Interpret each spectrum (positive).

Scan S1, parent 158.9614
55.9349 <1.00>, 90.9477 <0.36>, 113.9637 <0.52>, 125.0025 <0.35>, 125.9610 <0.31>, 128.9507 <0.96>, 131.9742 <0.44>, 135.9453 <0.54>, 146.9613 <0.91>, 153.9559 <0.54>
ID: Likely inorganic or metal-containing ion. Retention time: 1.1 min.

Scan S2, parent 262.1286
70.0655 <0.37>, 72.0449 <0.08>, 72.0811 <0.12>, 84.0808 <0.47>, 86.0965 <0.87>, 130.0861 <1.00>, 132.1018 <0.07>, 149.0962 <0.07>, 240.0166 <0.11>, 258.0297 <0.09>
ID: Best ion formula, uncertain: C11H20NO6+. Retention time: 1.1 min.
Peak formulas, by exact mass: m/z 70.0655 C4H8N+; m/z 72.0449 C3H6NO+; m/z 72.0811 C4H10N+; m/z 84.0808 C5H10N+; m/z 86.0965 C5H12N+; m/z 130.0861 C6H12NO2+; m/z 132.1018 C6H14NO2+; m/z 149.0962 C10H13O+

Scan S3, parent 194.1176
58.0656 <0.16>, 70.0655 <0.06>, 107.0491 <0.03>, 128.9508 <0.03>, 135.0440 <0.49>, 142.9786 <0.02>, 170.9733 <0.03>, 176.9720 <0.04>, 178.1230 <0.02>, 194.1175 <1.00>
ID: Tentatively (4-carboxyphenyl)methyl-trimethylazanium, C[N+](C)(C)Cc1ccc(C(=O)O)cc1 (C11H16NO2, [M]+). Retention time: 1.1 min.
Peak formulas, by exact mass: m/z 58.0656 C3H8N+; m/z 70.0655 C4H8N+; m/z 107.0491 C7H7O+ loss of C4H9NO; m/z 135.0440 C8H7O2+ loss of C3H9N; m/z 194.1175 C11H16NO2+ precursor
Candidates for C11H16NO2 [M]+, with the chance of each: (4-carboxyphenyl)methyl-trimethylazanium, C[N+](C)(C)Cc1ccc(C(=O)O)cc1 (0.55); (3-carboxyphenyl)methyl-trimethylazanium, C[N+](C)(C)Cc1cccc(C(=O)O)c1 (0.06); something else (0.39)

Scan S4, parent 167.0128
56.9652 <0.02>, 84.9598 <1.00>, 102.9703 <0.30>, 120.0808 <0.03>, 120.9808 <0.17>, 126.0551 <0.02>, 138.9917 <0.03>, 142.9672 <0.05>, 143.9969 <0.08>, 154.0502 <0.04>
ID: Likely inorganic or metal-containing ion. Retention time: 1.1 min.

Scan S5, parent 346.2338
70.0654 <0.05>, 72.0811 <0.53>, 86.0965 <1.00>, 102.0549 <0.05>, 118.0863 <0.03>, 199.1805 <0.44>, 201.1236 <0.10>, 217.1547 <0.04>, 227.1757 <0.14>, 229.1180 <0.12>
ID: Tentatively Leu-Thr-Ile, CCC(C)C(NC(=O)C(NC(=O)C(N)CC(C)C)C(C)O)C(=O)O or a related isomer (C16H31N3O5, [M+H]+). Class: Polypeptides. Retention time: 1.1 min.
Peak formulas, by exact mass: m/z 70.0654 C4H8N+; m/z 72.0811 C4H10N+; m/z 86.0965 C5H12N+; m/z 102.0549 C4H8NO2+; m/z 199.1805 C11H23N2O+; m/z 201.1236 C9H17N2O3+; m/z 217.1547 C10H21N2O3+; m/z 227.1757 C12H23N2O2+; m/z 229.1180 C10H17N2O4+

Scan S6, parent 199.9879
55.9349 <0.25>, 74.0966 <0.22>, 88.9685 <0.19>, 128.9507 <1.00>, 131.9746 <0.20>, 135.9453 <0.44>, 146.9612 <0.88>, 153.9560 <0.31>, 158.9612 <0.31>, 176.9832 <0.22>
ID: Likely inorganic or metal-containing ion. Retention time: 1.1 min.

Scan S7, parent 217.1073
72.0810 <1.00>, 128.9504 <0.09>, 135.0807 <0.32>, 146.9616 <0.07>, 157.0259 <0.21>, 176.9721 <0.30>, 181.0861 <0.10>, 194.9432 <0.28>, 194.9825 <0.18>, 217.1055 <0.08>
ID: Best ion formula, uncertain: C10H17O5+. This spectrum alone may not be enough to confirm it. Much of the strong signal is not assigned to this ion. Retention time: 1.1 min.

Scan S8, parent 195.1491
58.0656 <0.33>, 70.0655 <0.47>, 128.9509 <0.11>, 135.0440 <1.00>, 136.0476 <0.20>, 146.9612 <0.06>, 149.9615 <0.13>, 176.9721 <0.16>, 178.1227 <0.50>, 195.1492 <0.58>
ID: Best ion formula, uncertain: C11H19N2O+. Retention time: 1.1 min.

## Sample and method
Sample origin: Rattus norvegicus
MS platform: maXis
Method: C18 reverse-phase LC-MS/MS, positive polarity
Material: feces
Dataset: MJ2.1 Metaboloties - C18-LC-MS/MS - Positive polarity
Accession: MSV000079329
